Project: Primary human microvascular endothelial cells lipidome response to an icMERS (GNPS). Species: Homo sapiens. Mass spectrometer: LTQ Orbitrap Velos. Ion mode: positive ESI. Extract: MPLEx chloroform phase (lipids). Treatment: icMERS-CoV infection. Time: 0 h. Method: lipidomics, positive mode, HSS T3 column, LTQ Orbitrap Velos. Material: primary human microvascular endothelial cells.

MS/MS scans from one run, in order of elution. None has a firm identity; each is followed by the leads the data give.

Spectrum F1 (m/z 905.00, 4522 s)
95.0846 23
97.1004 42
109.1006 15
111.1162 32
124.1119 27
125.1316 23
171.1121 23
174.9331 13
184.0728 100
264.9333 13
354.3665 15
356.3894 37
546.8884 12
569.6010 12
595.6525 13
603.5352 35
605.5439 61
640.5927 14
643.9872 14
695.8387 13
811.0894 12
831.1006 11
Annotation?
By mass alone: 125.1316 C9H17+, 124.1119 C8H14N+, 111.1162 C8H15+, 109.1006 C8H13+, 97.1004 C7H13+, 95.0846 C7H11+. No formula scored well. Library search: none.

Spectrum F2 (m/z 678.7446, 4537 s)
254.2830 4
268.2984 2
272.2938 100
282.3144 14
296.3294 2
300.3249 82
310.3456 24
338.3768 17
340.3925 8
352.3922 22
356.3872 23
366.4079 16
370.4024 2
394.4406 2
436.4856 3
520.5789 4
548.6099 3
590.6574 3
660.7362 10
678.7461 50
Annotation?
No formula scored well. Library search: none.

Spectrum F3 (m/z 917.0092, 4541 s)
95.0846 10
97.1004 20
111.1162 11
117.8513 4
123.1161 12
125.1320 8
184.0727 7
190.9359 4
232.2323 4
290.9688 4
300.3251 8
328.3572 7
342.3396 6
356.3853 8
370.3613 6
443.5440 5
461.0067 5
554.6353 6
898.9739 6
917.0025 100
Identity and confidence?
By mass alone: 125.1320 C9H17+, 123.1161 C9H15+, 111.1162 C8H15+, 97.1004 C7H13+, 95.0846 C7H11+. No formula scored well. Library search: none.
